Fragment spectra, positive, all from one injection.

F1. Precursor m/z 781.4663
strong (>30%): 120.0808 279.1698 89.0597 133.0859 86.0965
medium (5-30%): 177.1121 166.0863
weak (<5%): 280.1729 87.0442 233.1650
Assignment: By mass alone: 120.0808 C8H10N+, 89.0597 C4H9O2+, 86.0965 C5H12N+. Elutes at 2.9 min.

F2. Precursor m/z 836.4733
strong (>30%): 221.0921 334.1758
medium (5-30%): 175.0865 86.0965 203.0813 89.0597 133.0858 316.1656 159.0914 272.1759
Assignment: By mass alone: 159.0914 C10H11N2+, 89.0597 C4H9O2+, 86.0965 C5H12N+. Elutes at 2.9 min.

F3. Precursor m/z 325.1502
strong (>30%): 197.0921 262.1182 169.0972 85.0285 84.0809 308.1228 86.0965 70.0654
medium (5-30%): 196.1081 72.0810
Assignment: Tentative composition C14H21N4O5+. A better scan would help confirm this. Elutes at 2.9 min.
Assigned peaks: 70.0654: C4H8N+; 72.0810: C4H10N+; 84.0809: C5H10N+; 85.0285: C4H5O2+; 86.0965: C5H12N+; 169.0972: C8H13N2O2+; 196.1081: C9H14N3O2+; 197.0921: C9H13N2O3+; 262.1182: C13H16N3O3+ loss of CH5NO2; 308.1228: C14H18N3O5+ loss of NH3

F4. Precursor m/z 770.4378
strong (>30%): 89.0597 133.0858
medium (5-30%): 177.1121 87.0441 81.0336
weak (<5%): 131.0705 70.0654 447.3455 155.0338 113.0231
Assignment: By mass alone: 89.0597 C4H9O2+, 87.0441 C4H7O2+, 81.0336 C5H5O+. Elutes at 2.9 min.

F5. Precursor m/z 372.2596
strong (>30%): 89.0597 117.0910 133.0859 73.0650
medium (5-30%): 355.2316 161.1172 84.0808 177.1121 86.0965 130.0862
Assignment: [M+NH4]+ of C16H34O8, probably CCOCCOCCOCCOCCOCCOCCOCCO. Class: Organooxygen compounds. Elutes at 2.9 min.
Chance of each structure for C16H34O8 [M+NH4]+: CCOCCOCCOCCOCCOCCOCCOCCO (72%); none of these (28%)
Assigned peaks: 73.0650: C4H9O+ (piece *CCOCC); 89.0597: C4H9O2+; 117.0910: C6H13O2+ (piece *CCOCCOCC); 161.1172: C8H17O3+ (piece *CCOCCOCCOCC); 177.1121: C8H17O4+; 355.2316: C16H35O8+ loss of NH3

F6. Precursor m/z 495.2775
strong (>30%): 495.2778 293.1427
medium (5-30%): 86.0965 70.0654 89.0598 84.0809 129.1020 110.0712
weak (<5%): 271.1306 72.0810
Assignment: Tentative composition C22H40N4NaO7+. Another ion of the same compound would help confirm this. Elutes at 2.9 min.
Assigned peaks: 70.0654: C4H8N+; 72.0810: C4H10N+; 84.0809: C5H10N+; 86.0965: C5H12N+; 89.0598: C4H9O2+; 110.0712: C5H8N3+; 129.1020: C6H13N2O+; 271.1306: C15H20NaO3+; 293.1427: C8H22N4NaO6+; 495.2778: precursor

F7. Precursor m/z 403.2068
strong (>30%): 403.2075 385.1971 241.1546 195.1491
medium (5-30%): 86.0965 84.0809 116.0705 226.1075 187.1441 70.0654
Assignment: Tentative composition C18H31N2O8+. Elutes at 2.9 min.
Assigned peaks: 70.0654: C4H8N+; 84.0809: C5H10N+; 86.0965: C5H12N+; 116.0705: C5H10NO2+; 187.1441: C9H19N2O2+; 195.1491: C11H19N2O+; 226.1075: C11H16NO4+; 241.1546: C12H21N2O3+; 385.1971: C18H29N2O7+ loss of H2O; 403.2075: precursor

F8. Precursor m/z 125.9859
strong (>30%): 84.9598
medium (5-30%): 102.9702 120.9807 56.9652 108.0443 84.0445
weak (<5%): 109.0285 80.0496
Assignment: Likely calcium adduct ion: CaC3H4NO2+. Elutes at 2.9 min.

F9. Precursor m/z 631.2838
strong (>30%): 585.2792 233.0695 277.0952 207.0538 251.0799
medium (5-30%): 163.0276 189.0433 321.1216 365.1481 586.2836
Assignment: Mass differences fit CH2O2 to 585.2792. Elutes at 3.0 min.

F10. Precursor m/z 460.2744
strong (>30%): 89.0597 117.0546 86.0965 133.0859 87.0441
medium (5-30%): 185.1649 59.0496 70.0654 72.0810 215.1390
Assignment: Tentative composition C19H42NO11+. Elutes at 3.0 min.
Assigned peaks: 59.0496: C3H7O+; 87.0441: C4H7O2+; 89.0597: C4H9O2+; 117.0546: C5H9O3+

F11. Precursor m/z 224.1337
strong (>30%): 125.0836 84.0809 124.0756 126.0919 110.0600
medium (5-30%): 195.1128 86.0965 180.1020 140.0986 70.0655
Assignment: No confident match or formula. Elutes at 3.0 min.

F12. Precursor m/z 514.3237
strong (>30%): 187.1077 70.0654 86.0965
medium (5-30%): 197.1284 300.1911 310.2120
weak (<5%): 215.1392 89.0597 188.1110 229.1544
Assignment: Tentative composition C24H44N5O7+. Elutes at 3.0 min.
Assigned peaks: 70.0654: C4H8N+; 86.0965: C5H12N+; 187.1077: C8H15N2O3+; 197.1284: C10H17N2O2+; 215.1392: C10H19N2O3+; 300.1911: C14H26N3O4+; 310.2120: C16H28N3O3+

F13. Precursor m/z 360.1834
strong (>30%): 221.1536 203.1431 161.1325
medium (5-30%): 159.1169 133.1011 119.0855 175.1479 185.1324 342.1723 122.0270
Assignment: C17H30NO5S+; most likely C17H29NO5S as [M+H]+. No structure assigned. Elutes at 3.0 min.
Assigned peaks: 119.0855: C9H11+; 122.0270: C3H8NO2S+; 159.1169: C12H15+; 161.1325: C12H17+; 175.1479: C13H19+; 185.1324: C14H17+; 203.1431: C14H19O+; 221.1536: C14H21O2+; 342.1723: C17H28NO4S+ loss of H2O

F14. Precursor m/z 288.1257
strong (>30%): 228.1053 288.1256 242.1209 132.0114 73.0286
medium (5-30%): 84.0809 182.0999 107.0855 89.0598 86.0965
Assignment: C13H22NO4S+; most likely C13H21NO4S as [M+H]+. No structure assigned. Class: Carboxylic acids and derivatives. Elutes at 3.0 min.
Assigned peaks: 73.0286: C3H5O2+; 84.0809: C5H10N+; 86.0965: C5H12N+; 89.0598: C4H9O2+; 107.0855: C8H11+; 132.0114: C4H6NO2S+; 182.0999: C10H16NS+; 228.1053: C11H18NO2S+ loss of C2H4O2; 242.1209: C12H20NO2S+ loss of CH2O2; 288.1256: precursor

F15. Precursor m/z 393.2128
strong (>30%): 393.2093 200.1392 86.0965 120.0808
medium (5-30%): 201.1234 70.0654 155.1178 183.1130 84.0808 126.0219
Assignment: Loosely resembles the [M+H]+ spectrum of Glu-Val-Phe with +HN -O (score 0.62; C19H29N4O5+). Formula candidates: C19H29N4O5+, score 0.20. By mass alone: 120.0808 C8H10N+, 86.0965 C5H12N+, 84.0808 C5H10N+, 70.0654 C4H8N+. Elutes at 3.0 min.

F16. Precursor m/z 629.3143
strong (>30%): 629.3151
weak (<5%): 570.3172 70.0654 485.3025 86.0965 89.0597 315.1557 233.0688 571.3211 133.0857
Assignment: By mass alone: 89.0597 C4H9O2+, 86.0965 C5H12N+, 70.0654 C4H8N+. Elutes at 3.0 min.

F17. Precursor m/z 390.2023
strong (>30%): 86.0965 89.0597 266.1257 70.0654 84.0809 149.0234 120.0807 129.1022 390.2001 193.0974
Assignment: Tentative composition C20H28N3O5+. Another ion of the same compound would help confirm this. Elutes at 3.1 min.
Assigned peaks: 70.0654: C4H8N+; 84.0809: C5H10N+; 86.0965: C5H12N+; 120.0807: C8H10N+; 129.1022: C6H13N2O+; 149.0234: C8H5O3+; 193.0974: C10H13N2O2+; 266.1257: C13H18N2O4+•; 390.2001: precursor

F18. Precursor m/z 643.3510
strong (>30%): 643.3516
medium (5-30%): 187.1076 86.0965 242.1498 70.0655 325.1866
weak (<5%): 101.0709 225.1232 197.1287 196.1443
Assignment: By mass alone: 101.0709 C4H9N2O+, 86.0965 C5H12N+, 70.0655 C4H8N+. Elutes at 3.1 min.

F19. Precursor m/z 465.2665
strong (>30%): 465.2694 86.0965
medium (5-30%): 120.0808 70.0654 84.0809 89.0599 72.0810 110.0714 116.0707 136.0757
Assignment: By mass alone: 136.0757 C8H10NO+, 120.0808 C8H10N+, 116.0707 C5H10NO2+, 89.0599 C4H9O2+, 86.0965 C5H12N+, 84.0809 C5H10N+, 72.0810 C4H10N+, 70.0654 C4H8N+. Elutes at 3.1 min.

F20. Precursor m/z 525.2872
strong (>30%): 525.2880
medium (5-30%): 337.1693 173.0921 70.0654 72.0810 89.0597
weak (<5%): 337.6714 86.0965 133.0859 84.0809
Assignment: By mass alone: 173.0921 C7H13N2O3+, 89.0597 C4H9O2+, 86.0965 C5H12N+, 84.0809 C5H10N+, 72.0810 C4H10N+, 70.0654 C4H8N+. Elutes at 3.1 min.

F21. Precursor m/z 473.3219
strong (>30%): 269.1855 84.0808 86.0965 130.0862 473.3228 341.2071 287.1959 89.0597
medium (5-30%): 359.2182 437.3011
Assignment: C24H45N2O7+; most likely C24H44N2O7 as [M+H]+. No structure assigned. Elutes at 3.1 min.
Assigned peaks: 84.0808: C5H10N+; 86.0965: C5H12N+; 130.0862: C6H12NO2+; 269.1855: C14H25N2O3+; 287.1959: C14H27N2O4+; 341.2071: C17H29N2O5+; 359.2182: C17H31N2O6+; 437.3011: C24H41N2O5+ loss of 2 H2O; 473.3228: precursor

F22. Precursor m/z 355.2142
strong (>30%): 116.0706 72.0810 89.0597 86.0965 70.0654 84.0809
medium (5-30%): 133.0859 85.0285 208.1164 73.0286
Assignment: By mass alone: 116.0706 C5H10NO2+, 89.0597 C4H9O2+, 86.0965 C5H12N+, 85.0285 C4H5O2+, 84.0809 C5H10N+, 73.0286 C3H5O2+, 72.0810 C4H10N+, 70.0654 C4H8N+. Elutes at 3.1 min.

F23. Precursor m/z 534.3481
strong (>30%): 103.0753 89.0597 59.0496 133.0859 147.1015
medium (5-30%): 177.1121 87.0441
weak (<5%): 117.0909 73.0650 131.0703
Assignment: [M+NH4]+ of C23H48O12, probably COCCOCCOCCOCCOCCOCCOCCOCCOCCOCCOCCO. Class: Organooxygen compounds. Elutes at 3.1 min.
Chance of each structure for C23H48O12 [M+NH4]+: COCCOCCOCCOCCOCCOCCOCCOCCOCCOCCOCCO (72%); none of these (28%)
Assigned peaks: 59.0496: C3H7O+; 87.0441: C4H7O2+; 89.0597: C4H9O2+; 103.0753: C5H11O2+ (piece *CCOCCOC); 147.1015: C7H15O3+ (piece *CCOCCOCCOC); 177.1121: C8H17O4+

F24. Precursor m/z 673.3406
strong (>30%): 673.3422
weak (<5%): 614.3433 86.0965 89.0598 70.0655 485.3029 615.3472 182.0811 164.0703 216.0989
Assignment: By mass alone: 89.0598 C4H9O2+, 86.0965 C5H12N+, 70.0655 C4H8N+. Elutes at 3.1 min.

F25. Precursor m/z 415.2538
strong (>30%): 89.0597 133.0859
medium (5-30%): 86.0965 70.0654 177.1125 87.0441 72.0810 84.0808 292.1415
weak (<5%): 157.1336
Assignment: Formula candidates: C19H35N4O6+, score 0.09. By mass alone: 89.0597 C4H9O2+, 87.0441 C4H7O2+, 86.0965 C5H12N+, 84.0808 C5H10N+, 72.0810 C4H10N+, 70.0654 C4H8N+. Elutes at 3.1 min.

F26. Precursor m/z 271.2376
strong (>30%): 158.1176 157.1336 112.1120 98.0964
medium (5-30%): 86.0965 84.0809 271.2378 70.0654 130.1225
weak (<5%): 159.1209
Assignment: Tentative composition C15H31N2O2+. Elutes at 3.1 min.
Assigned peaks: 70.0654: C4H8N+; 84.0809: C5H10N+; 86.0965: C5H12N+; 98.0964: C6H12N+; 112.1120: C7H14N+; 130.1225: C7H16NO+; 157.1336: C8H17N2O+; 158.1176: C8H16NO2+; 271.2378: precursor

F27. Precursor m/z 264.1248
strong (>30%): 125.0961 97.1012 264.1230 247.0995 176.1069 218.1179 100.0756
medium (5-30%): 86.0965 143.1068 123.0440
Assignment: Formula candidates: C11H22NO4S+, score 0.23. Mass differences fit NH3 to 247.0995. By mass alone: 143.1068 C8H15O2+, 125.0961 C8H13O+, 123.0440 C7H7O2+, 97.1012 C7H13+, 86.0965 C5H12N+. Elutes at 3.1 min.

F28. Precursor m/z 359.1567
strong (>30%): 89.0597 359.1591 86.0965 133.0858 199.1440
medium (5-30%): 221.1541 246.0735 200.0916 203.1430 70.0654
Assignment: C17H24N2NaO5+; most likely C17H24N2O5 as [M+Na]+. No structure assigned. A better scan would help confirm this. Elutes at 3.1 min.
Assigned peaks: 70.0654: C4H8N+; 86.0965: C5H12N+; 199.1440: C10H19N2O2+; 200.0916: C9H14NO4+; 203.1430: C14H19O+; 221.1541: C14H21O2+; 246.0735: C11H13NNaO4+; 359.1591: precursor

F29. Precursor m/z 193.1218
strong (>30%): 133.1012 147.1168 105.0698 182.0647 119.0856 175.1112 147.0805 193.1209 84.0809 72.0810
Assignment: Mass differences fit H2O to 175.1112, CH2O2 to 147.1168, C2H6O to 147.0805. By mass alone: 147.1168 C11H15+, 119.0856 C9H11+, 105.0698 C8H9+, 84.0809 C5H10N+, 72.0810 C4H10N+. Elutes at 3.2 min.

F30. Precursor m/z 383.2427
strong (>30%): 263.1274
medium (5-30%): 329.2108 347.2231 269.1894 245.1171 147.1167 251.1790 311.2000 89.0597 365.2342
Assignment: Ion formula C21H35O6+; adduct and structure open. A better scan would help confirm this. Much of the strong signal is not assigned to this ion. Elutes at 3.2 min.

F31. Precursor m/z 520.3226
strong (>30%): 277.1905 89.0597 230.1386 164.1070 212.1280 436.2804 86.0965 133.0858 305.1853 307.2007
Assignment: By mass alone: 164.1070 C10H14NO+, 89.0597 C4H9O2+, 86.0965 C5H12N+. Elutes at 3.2 min.

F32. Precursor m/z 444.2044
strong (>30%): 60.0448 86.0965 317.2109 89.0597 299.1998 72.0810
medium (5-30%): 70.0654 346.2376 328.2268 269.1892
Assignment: Formula candidates: C21H34NO7S+, score 0.50. By mass alone: 89.0597 C4H9O2+, 86.0965 C5H12N+, 72.0810 C4H10N+, 70.0654 C4H8N+, 60.0448 C2H6NO+. Elutes at 3.2 min.

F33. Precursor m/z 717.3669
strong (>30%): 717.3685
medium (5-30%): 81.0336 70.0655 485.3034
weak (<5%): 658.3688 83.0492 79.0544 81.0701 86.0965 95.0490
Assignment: By mass alone: 86.0965 C5H12N+, 83.0492 C5H7O+, 81.0701 C6H9+, 81.0336 C5H5O+, 79.0544 C6H7+, 70.0655 C4H8N+. Elutes at 3.2 min.

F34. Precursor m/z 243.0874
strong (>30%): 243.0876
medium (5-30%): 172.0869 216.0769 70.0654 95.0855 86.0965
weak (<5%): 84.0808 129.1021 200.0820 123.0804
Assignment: Ion formula C12H11N4O2+; adduct and structure open. A better scan would help confirm this. Elutes at 3.2 min.

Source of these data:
Sample origin: Homo sapiens
Acquired on: Q Exactive
Study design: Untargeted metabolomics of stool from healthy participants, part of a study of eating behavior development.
Sample metadata: clinical group: healthy; extract: ethanol-water (9:1); method: C18 RP-UHPLC, Q Exactive, positive mode; material: stool
Dataset: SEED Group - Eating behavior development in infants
